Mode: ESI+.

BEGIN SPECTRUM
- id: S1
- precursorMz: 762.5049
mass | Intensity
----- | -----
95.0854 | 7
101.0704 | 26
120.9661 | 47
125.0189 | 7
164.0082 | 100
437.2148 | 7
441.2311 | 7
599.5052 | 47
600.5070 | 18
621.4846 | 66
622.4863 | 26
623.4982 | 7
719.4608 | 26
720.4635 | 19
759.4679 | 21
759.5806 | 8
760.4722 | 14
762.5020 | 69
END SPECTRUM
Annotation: C41H74NNaO8P+; most likely C41H74NO8P as [M+Na]+. No structure assigned. It comes off at 12.1 min.

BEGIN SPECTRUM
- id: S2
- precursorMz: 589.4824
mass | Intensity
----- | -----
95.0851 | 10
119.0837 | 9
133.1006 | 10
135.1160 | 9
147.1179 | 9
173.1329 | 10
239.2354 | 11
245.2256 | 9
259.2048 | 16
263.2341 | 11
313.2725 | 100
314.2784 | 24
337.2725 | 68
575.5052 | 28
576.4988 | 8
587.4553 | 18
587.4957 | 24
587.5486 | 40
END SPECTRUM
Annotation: C37H65O5+; most likely C37H64O5 as [M+H]+. No structure assigned. Likely class: Glycerolipids. It comes off at 10.6 min.
Assigned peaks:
337.2725 = C21H37O3+
313.2725 = C19H37O3+
259.2048 = C18H27O+
245.2256 = C18H29+
239.2354 = C16H31O+
173.1329 = C13H17+
135.1160 = C10H15+
133.1006 = C10H13+
95.0851 = C7H11+

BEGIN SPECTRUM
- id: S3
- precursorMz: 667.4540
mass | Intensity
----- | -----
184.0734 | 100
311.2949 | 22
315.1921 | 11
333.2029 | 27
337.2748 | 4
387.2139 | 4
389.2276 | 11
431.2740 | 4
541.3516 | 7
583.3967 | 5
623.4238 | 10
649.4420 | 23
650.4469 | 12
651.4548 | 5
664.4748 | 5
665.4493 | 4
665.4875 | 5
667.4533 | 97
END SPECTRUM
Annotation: Neutral losses: H2O to 649.4420. No formula scored well. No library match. It comes off at 10.2 min.

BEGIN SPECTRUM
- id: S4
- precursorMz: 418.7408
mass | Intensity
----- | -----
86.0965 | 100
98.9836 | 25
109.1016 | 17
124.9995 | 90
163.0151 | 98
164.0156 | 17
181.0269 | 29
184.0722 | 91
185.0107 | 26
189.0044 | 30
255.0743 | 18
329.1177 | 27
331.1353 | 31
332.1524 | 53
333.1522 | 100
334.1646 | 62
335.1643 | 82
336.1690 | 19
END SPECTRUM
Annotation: Fragments with one fitting formula: 109.1016 C8H13+, 86.0965 C5H12N+. No formula scored well. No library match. It comes off at 13.2 min.

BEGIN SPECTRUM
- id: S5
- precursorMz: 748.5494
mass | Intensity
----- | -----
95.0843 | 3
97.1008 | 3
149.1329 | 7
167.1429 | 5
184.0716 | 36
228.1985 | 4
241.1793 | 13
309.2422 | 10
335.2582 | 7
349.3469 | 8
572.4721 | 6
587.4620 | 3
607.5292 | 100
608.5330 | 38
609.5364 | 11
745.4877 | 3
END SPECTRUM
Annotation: Ion formula probably C40H79NO9P+. Likely class: Glycerophospholipids. It comes off at 10.1 min.
Assigned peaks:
607.5292 = C38H71O5+ (C2H8NO4P lost)
349.3469 = C24H45O+
335.2582 = C21H35O3+
309.2422 = C19H33O3+
241.1793 = C14H25O3+
167.1429 = C11H19O+
149.1329 = C11H17+

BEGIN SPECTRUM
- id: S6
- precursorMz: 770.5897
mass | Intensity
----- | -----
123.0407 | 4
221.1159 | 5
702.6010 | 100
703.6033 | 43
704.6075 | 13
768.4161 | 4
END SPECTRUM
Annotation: Ion formula probably C45H81NNaO7+. Another ion of the same compound would help confirm this. It comes off at 12.5 min.
Assigned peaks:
221.1159 = C13H17O3+

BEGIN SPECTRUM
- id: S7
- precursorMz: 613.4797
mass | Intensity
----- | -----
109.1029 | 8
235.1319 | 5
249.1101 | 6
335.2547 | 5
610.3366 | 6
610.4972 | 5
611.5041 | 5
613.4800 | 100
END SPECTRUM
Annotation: Ion formula probably C37H66NaO5+. It comes off at 11.8 min.

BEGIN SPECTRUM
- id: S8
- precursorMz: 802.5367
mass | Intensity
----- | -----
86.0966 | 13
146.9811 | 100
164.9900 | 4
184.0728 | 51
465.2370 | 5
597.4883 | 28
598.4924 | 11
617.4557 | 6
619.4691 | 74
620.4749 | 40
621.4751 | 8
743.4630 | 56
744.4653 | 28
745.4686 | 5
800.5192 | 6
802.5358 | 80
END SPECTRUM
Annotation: C44H78NNaO8P+; most likely C44H78NO8P as [M+Na]+. No structure assigned. Likely class: Glycerophospholipids. It comes off at 11.0 min.
Assigned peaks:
802.5358 = C44H78NNaO8P+ precursor
744.4653 = C41H70NaO8P+•
743.4630 = C41H69NaO8P+ (C3H9N lost)
620.4749 = C35H68NNaO4P+ (C9H10O4 lost)
617.4557 = C41H61O4+ (C3H17NNaO4P lost)
146.9811 = C2H5NaO4P+
86.0966 = C5H12N+

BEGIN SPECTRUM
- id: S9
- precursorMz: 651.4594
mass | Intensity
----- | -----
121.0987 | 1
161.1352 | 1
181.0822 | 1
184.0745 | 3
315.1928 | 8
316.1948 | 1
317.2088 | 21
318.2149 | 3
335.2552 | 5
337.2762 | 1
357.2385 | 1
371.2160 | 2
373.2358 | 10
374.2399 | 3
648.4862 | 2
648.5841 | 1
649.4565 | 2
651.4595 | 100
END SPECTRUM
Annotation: Ion formula probably C39H64NaO6+. It comes off at 10.3 min.
Assigned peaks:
651.4595 = C39H64NaO6+ precursor
373.2358 = C23H33O4+
335.2552 = C19H36NaO3+
315.1928 = C18H28NaO3+

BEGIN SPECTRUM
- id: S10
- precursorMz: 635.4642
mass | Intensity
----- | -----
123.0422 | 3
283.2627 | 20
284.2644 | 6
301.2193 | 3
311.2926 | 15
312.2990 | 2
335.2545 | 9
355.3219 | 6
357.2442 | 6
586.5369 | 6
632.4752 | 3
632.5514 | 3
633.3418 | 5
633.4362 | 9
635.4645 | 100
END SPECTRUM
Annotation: Ion formula probably C39H64NaO5+. A better scan would help confirm this. It comes off at 11.0 min.

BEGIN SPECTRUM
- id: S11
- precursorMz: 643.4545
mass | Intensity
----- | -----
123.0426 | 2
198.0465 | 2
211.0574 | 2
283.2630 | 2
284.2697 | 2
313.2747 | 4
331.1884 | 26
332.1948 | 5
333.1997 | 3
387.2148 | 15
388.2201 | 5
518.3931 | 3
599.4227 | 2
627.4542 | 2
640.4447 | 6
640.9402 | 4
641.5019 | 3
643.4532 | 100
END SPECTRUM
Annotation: Ion formula probably C37H64NaO7+. It comes off at 10.5 min.
Assigned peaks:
643.4532 = C37H64NaO7+ precursor
387.2148 = C21H32NaO5+
332.1948 = C18H29NaO4+•
283.2630 = C18H35O2+
211.0574 = C8H12NaO5+

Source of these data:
Source given for the study: food metagenome
Instrument: maXis
Study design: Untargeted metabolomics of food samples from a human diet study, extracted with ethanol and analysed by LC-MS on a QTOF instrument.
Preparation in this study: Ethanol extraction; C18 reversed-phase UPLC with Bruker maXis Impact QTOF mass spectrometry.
Run details: material: food; extract: ethanol; method: C18 RP-UPLC, Bruker maXis Impact QTOF
Dataset: ONR - Human Diet - QTOF
Tags: food
